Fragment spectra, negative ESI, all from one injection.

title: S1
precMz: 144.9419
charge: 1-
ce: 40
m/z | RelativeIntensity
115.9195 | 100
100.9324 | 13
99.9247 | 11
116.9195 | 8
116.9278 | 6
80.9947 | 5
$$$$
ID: Likely inorganic or metal-containing ion. (p = 0.80) The spectrum may be mixed. It comes off at 3.5 min.

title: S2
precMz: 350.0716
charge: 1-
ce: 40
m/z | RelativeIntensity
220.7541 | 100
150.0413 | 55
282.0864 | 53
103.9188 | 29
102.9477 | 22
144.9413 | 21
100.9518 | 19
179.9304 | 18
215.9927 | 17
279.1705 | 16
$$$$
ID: Tentative composition C11H13N5NaO7-. Another ion of the same compound would help confirm this. Much of the strong signal is not assigned to this ion. It comes off at 3.5 min.

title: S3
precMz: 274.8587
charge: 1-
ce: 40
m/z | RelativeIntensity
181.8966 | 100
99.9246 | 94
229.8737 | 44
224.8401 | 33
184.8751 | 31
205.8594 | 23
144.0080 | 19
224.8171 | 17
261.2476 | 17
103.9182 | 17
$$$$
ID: Likely inorganic or metal-containing ion. (p = 0.80). It comes off at 3.5 min.

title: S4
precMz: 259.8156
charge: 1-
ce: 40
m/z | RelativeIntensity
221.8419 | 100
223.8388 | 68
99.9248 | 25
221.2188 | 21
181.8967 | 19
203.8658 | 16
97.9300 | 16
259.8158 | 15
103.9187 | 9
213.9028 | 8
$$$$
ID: Likely inorganic or metal-containing ion. (p = 0.65) The spectrum may be mixed. It comes off at 3.5 min.

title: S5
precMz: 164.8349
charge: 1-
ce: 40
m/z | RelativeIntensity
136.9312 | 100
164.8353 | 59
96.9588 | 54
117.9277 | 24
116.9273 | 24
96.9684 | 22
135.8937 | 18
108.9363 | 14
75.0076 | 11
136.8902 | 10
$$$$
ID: Likely inorganic or metal-containing ion. (p = 0.80) The spectrum may be mixed. It comes off at 3.5 min.

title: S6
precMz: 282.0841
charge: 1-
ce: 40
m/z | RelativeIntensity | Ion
150.0411 | 100 | C5H4N5O-
282.0841 | 40 | C10H12N5O5- (precursor)
133.0144 | 24 | 
108.0192 | 7 | C4H2N3O-
107.0351 | 5 | 
103.9191 | 4 | 
$$$$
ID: Likely Guanosine, Nc1nc2c(ncn2C2OC(CO)C(O)C2O)c(=O)[nH]1 (C10H13N5O5, [M-H]-). Class: Purine nucleosides. (p = 0.73). It comes off at 3.5 min.
Ranked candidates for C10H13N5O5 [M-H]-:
Guanosine, Nc1nc2c(ncn2C2OC(CO)C(O)C2O)c(=O)[nH]1, p=0.73
other, p=0.27

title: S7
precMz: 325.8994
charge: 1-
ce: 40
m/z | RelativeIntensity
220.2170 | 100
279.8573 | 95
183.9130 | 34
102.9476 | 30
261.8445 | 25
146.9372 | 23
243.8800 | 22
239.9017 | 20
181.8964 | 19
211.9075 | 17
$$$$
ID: Likely inorganic or metal-containing ion. (p = 0.80) The spectrum may be mixed. It comes off at 3.5 min.

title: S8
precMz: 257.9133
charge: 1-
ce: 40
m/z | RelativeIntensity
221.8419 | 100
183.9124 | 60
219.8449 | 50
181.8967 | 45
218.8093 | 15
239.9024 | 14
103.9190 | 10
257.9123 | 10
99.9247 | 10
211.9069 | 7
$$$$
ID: Likely inorganic or metal-containing ion. (p = 0.80) The spectrum may be mixed. It comes off at 3.5 min.

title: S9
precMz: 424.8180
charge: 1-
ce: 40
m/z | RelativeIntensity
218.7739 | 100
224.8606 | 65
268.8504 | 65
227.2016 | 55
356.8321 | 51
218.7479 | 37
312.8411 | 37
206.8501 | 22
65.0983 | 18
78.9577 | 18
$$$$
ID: Likely inorganic or metal-containing ion. (p = 0.80). It comes off at 3.5 min.

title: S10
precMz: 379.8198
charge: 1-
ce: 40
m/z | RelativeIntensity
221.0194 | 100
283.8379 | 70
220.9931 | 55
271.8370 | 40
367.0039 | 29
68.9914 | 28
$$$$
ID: Likely inorganic or metal-containing ion. This scan alone may not settle the call. (p = 0.78). It comes off at 3.5 min.

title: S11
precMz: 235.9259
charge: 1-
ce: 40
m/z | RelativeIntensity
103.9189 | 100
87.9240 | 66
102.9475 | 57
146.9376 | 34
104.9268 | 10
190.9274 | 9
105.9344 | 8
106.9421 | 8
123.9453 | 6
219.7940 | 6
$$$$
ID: Likely inorganic or metal-containing ion. (p = 0.80). It comes off at 3.5 min.

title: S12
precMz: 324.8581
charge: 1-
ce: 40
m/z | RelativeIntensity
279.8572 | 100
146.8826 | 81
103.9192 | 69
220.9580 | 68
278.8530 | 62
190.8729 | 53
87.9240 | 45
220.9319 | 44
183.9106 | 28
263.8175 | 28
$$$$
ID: Likely inorganic or metal-containing ion. (p = 0.80). It comes off at 3.5 min.

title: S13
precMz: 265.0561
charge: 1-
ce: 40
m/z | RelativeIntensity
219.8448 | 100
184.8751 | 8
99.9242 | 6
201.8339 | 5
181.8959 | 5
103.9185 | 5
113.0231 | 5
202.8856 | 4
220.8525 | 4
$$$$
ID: Likely inorganic or metal-containing ion. (p = 0.80). It comes off at 3.5 min.

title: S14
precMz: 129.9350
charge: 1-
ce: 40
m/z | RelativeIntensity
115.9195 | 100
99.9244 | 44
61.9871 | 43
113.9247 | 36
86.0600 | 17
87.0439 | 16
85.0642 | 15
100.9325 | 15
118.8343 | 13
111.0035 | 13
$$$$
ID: Likely inorganic or metal-containing ion. (p = 0.80) The spectrum may be mixed. It comes off at 3.5 min.

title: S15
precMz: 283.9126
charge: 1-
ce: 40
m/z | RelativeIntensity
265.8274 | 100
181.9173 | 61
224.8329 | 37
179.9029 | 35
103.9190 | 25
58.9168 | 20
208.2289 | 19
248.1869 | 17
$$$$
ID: Likely inorganic or metal-containing ion. (p = 0.80). It comes off at 3.5 min.

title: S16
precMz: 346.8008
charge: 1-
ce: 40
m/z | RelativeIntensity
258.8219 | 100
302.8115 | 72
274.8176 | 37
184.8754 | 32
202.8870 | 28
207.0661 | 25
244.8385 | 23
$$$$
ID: Likely inorganic or metal-containing ion. (p = 0.80). It comes off at 3.5 min.

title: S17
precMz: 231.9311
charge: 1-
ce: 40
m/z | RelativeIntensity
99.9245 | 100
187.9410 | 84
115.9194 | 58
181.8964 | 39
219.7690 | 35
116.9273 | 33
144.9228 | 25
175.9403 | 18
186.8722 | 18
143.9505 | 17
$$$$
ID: Likely inorganic or metal-containing ion. (p = 0.80). It comes off at 3.5 min.

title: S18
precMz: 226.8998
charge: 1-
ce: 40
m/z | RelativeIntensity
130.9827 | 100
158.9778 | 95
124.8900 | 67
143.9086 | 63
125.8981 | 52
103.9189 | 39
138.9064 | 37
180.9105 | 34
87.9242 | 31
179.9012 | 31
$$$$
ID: Likely inorganic or metal-containing ion. (p = 0.80) The spectrum may be mixed. It comes off at 3.6 min.

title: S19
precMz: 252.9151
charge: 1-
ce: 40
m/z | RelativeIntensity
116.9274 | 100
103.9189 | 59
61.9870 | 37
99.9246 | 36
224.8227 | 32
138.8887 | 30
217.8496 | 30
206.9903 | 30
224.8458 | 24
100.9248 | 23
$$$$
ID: Likely inorganic or metal-containing ion. (p = 0.80) The spectrum may be mixed. It comes off at 3.6 min.

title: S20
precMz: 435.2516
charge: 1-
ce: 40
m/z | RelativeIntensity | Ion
267.2324 | 100 | C17H31O2-
221.6227 | 57 | 
435.2542 | 20 | C21H40O7P- (precursor)
133.1041 | 11 | 
$$$$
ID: Tentative composition C21H40O7P-. This scan alone may not settle the call. (p = 0.71). It comes off at 3.6 min.

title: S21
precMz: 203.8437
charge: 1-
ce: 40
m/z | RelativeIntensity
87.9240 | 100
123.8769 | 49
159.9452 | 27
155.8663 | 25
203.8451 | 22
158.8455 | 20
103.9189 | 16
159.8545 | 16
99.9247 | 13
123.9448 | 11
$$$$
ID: Likely inorganic or metal-containing ion. (p = 0.80) The spectrum may be mixed. It comes off at 3.6 min.

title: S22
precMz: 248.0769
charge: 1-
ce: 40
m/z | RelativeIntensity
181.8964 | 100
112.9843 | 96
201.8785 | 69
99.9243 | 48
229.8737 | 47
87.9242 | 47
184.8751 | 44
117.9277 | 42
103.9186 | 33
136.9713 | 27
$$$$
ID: Likely inorganic or metal-containing ion. (p = 0.80) The spectrum may be mixed. It comes off at 3.6 min.

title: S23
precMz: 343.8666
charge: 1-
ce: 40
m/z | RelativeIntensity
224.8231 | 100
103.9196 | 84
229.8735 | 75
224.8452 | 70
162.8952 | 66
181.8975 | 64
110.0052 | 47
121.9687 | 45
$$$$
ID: Likely inorganic or metal-containing ion. (p = 0.80). It comes off at 3.6 min.

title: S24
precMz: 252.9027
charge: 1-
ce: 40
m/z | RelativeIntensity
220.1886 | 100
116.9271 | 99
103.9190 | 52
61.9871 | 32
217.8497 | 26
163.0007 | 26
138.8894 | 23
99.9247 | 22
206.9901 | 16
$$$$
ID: Likely inorganic or metal-containing ion. (p = 0.80) The spectrum may be mixed. It comes off at 3.6 min.

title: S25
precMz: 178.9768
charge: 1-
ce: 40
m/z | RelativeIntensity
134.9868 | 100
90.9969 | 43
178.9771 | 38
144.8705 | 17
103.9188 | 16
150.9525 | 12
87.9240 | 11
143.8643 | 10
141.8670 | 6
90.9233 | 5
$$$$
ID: Likely inorganic or metal-containing ion. (p = 0.80). It comes off at 3.6 min.

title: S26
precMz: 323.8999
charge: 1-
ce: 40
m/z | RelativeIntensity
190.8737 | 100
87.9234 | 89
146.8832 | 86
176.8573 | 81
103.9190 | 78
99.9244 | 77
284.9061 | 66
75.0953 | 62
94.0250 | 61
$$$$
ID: Likely inorganic or metal-containing ion. (p = 0.65). It comes off at 3.6 min.

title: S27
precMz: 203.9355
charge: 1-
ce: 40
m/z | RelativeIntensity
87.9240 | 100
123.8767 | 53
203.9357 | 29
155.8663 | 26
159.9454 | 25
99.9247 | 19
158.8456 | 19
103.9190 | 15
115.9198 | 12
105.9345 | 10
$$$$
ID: Likely inorganic or metal-containing ion. (p = 0.80). It comes off at 3.6 min.

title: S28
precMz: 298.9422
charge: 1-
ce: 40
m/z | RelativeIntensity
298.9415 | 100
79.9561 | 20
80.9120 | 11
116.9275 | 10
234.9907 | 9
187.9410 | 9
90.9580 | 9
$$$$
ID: Likely inorganic or metal-containing ion. (p = 0.65). It comes off at 3.6 min.

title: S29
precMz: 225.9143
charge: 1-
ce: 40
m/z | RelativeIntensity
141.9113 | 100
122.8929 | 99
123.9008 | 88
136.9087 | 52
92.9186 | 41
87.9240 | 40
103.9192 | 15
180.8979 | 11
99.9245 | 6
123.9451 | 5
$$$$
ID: Likely inorganic or metal-containing ion. (p = 0.80) The spectrum may be mixed. It comes off at 3.6 min.

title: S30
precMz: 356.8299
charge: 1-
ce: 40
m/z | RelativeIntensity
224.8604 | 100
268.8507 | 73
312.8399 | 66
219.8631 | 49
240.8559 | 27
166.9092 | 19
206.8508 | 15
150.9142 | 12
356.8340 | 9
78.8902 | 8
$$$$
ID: Likely inorganic or metal-containing ion. (p = 0.80). It comes off at 3.6 min.

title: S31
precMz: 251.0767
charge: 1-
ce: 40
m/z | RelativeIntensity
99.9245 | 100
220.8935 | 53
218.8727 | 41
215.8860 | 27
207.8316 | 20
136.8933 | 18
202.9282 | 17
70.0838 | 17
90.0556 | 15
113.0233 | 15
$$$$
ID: Likely inorganic or metal-containing ion. (p = 0.80) The spectrum may be mixed. It comes off at 3.6 min.

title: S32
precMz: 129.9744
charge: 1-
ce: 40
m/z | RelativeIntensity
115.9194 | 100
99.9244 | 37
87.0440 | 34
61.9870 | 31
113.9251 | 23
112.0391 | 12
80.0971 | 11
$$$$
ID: Likely inorganic or metal-containing ion. (p = 0.80) The spectrum may be mixed. It comes off at 3.6 min.

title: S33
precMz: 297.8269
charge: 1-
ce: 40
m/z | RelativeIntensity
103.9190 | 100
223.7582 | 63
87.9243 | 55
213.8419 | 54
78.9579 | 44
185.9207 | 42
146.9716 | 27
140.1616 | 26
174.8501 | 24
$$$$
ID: Likely inorganic or metal-containing ion. (p = 0.80) The spectrum may be mixed. It comes off at 3.6 min.

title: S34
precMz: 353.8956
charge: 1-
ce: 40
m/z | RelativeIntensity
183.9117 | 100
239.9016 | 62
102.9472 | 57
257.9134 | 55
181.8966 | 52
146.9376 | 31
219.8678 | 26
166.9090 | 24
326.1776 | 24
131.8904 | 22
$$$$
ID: Likely inorganic or metal-containing ion. (p = 0.80). It comes off at 3.6 min.

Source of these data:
Species: Edwardsiella tarda
MS platform: Agilent 6470A
Run details: time: 5 h; material: Bacterial cells; medium: M9 minimal medium; strain: ATCC 15947; treatment: control (no arginine); chromatography: Normal phase; Agilent ZORBAX Eclipse Plus C18 (100 x 2.1 mm, 3.5 µm)
Title: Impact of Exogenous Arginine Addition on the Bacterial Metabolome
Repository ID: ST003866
